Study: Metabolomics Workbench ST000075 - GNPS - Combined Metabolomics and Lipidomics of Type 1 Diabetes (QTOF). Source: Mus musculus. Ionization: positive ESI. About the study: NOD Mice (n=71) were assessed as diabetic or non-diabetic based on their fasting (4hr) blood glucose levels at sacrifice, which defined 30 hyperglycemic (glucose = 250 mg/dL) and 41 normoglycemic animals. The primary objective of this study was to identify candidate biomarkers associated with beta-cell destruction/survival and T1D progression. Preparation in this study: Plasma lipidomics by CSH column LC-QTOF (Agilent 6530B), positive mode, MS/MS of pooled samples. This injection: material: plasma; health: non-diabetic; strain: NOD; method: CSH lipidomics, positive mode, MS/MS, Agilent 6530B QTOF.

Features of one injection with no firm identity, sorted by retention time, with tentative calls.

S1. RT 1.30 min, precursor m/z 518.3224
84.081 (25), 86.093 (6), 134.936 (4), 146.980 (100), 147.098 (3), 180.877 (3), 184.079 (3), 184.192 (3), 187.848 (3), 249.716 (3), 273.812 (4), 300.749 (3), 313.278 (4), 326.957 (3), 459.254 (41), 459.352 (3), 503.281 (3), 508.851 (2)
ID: The ion is C24H50NNaO7P+. This ion alone may not settle the call.

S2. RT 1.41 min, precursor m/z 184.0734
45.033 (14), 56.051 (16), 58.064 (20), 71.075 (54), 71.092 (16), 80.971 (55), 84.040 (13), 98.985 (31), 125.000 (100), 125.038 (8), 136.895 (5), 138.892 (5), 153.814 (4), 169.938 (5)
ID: The ion is C5H15NO4P+. May be an in-source fragment. Much of the strong signal is not assigned to this ion.

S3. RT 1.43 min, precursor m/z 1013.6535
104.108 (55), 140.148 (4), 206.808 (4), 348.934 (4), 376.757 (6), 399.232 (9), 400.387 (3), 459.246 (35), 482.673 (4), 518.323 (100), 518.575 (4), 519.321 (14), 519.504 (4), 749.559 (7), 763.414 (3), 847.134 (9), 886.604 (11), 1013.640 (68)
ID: Likely the lipid LPC 16:0 (C24H50NO7P, [2M+Na]+). This ion alone may not settle the call.
Peaks:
  104.108 C5H14NO+

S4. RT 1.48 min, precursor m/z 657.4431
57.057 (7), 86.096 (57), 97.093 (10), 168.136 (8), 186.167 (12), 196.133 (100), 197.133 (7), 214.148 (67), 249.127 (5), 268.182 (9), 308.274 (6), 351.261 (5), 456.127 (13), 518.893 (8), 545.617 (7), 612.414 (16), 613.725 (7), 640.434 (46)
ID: Enniatin B, CC(C)C1OC(=O)C(C(C)C)N(C)C(=O)C(C(C)C)OC(=O)C(C(C)C)N(C)C(=O)C(C(C)C)OC(=O)C(C(C)C)N(C)C1=O or a close isomer (C33H57N3O9, [M+NH4]+).

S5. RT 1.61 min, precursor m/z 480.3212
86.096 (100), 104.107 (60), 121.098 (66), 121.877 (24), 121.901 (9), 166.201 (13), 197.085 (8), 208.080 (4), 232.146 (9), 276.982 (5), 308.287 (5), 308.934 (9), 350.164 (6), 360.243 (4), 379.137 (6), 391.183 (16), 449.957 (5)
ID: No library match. Formula: undetermined. Fragments with one fitting formula: 104.107 C5H14NO+, 86.096 C5H12N+. Possible markers: 104.107 (choline), 86.096 (leucine or isoleucine immonium).

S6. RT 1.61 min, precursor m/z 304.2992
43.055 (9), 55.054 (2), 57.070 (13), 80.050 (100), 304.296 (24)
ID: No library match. Formula: undetermined. Fragments with one fitting formula: 57.070 C4H9+, 43.055 C3H7+.

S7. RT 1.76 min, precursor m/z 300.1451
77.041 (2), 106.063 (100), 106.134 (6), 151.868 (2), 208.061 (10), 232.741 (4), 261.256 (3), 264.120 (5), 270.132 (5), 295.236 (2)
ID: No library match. Candidate ion formulas, none certain: C14H22NO6+ 0.22.

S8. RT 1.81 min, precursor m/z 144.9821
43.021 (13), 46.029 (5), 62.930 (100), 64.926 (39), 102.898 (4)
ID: Tentative composition C2H7ClO3P+. Much of the strong signal is not assigned to this ion.

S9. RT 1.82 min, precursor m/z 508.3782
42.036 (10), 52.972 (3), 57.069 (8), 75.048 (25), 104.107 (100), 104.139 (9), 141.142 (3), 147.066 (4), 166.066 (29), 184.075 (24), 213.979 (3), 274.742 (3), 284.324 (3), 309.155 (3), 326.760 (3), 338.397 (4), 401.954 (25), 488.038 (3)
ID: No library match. Candidate ion formulas, none certain: C33H50NO3+ 0.29. Fragments with one fitting formula: 166.066 C12H8N+, 104.107 C5H14NO+, 57.069 C4H9+. Possible markers: 104.107 (choline).

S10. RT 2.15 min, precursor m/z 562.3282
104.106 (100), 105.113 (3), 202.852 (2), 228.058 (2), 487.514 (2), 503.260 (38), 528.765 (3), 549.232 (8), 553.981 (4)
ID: Tentatively the lipid LPC 18:0 (C26H54NO7P, [M+K]+). This ion alone may not settle the call.
Peaks:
  104.106 C5H14NO+

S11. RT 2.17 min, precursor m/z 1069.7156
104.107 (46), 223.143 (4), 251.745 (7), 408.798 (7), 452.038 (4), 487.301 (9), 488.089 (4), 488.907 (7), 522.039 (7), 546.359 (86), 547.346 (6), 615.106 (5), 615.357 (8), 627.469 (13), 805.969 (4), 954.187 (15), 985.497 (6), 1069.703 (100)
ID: The ion is C52H108N2NaO14P2+. This ion alone may not settle the call.

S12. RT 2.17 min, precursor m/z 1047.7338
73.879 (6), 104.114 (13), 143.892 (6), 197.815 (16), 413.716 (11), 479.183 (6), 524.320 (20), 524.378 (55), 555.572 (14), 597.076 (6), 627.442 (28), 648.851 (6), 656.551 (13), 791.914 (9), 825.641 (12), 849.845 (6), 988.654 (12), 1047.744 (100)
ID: The ion is C52H109N2O14P2+. This ion alone may not settle the call.

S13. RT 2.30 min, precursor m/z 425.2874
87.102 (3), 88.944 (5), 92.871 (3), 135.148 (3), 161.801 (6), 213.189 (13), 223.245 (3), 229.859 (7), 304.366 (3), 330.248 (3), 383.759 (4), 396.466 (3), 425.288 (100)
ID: Tentative composition C22H42NaO6+. This ion alone may not settle the call.

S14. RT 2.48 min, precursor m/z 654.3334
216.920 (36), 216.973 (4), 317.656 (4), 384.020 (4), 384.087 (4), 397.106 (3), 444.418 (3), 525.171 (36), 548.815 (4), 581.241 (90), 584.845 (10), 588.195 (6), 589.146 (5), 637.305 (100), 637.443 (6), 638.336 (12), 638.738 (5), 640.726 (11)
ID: Tentative composition C33H54NO8P2+.
Structure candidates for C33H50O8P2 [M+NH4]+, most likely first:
  0.38 CC(C)(C)c1ccc(OP2(=O)OCC3(CO2)COP(=O)(Oc2ccc(C(C)(C)C)cc2C(C)(C)C)OC3)c(C(C)(C)C)c1
  0.62 none of these
Peaks:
  637.305 C33H51O8P2+ loss of NH3
  581.241 C29H43O8P2+ loss of C4H11N

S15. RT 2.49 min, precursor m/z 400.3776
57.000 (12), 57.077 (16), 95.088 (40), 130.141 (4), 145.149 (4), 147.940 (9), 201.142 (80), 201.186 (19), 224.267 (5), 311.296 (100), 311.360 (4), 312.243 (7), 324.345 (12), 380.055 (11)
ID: The ion is C24H50NO3+. Much of the strong signal is not assigned to this ion.

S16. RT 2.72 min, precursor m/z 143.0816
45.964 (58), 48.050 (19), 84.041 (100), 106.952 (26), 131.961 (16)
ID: Likely formula C6H10N2O2 ([M+H]+, ion C6H11N2O2+). Much of the strong signal is not assigned to this ion.

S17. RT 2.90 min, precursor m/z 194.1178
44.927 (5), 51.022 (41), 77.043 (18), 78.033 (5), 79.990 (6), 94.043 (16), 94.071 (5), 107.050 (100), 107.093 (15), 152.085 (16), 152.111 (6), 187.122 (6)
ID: The ion is C11H16NO2+.

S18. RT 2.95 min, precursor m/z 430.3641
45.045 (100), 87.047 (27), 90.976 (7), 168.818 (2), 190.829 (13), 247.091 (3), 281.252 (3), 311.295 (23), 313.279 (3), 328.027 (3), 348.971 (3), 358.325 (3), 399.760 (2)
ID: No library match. Candidate ion formulas, none certain: C23H48N3O4+ 0.13.

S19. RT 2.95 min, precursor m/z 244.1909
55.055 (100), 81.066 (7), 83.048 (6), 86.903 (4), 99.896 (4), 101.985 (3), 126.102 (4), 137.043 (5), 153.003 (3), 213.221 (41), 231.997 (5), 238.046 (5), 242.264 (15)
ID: Tentative composition C13H26NO3+.
Peaks:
  83.048 C5H7O+
  55.055 C4H7+

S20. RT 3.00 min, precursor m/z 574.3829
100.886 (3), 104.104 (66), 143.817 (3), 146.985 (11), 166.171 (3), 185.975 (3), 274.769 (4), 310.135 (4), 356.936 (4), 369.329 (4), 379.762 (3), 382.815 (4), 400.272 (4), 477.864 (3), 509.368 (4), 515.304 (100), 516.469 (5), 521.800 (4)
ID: The ion is C28H58NNaO7P+. This ion alone may not settle the call. Much of the strong signal is not assigned to this ion.

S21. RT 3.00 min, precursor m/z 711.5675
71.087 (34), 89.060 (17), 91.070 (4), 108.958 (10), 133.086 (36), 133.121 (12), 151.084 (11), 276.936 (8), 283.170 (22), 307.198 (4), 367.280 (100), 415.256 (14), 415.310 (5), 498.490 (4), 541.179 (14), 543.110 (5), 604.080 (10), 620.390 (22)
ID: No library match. Formula: undetermined. Fragments with one fitting formula: 133.086 C6H13O3+, 89.060 C4H9O2+. Possible markers: 133.086 (polyethylene glycol unit), 89.060 (polyethylene glycol unit).

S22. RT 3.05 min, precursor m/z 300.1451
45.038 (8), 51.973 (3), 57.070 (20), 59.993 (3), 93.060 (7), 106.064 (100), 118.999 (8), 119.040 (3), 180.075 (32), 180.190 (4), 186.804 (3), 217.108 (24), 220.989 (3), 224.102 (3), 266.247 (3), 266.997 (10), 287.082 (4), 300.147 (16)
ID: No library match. Formula: undetermined. Fragments with one fitting formula: 106.064 C7H8N+, 57.070 C4H9+.

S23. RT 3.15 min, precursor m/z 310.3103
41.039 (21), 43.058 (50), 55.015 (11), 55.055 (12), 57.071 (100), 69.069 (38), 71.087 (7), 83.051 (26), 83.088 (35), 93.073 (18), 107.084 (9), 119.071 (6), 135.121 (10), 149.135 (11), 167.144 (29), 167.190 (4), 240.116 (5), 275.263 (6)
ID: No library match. Formula: undetermined. Fragments with one fitting formula: 69.069 C5H9+, 55.055 C4H7+, 41.039 C3H5+.

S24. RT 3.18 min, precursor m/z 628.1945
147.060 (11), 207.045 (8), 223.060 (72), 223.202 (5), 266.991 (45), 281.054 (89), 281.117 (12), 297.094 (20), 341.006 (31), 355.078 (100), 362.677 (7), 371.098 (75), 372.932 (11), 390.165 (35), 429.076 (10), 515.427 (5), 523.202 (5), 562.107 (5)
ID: Reads as siloxane background ion. A better scan would help confirm this.

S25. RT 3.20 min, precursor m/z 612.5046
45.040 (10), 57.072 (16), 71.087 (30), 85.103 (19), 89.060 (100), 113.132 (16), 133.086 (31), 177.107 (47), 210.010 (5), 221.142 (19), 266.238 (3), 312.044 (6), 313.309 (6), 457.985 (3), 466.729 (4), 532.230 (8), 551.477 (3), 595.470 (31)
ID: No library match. Formula: undetermined. Fragments with one fitting formula: 133.086 C6H13O3+, 113.132 C8H17+, 89.060 C4H9O2+. Possible markers: 133.086 (polyethylene glycol unit), 89.060 (polyethylene glycol unit).
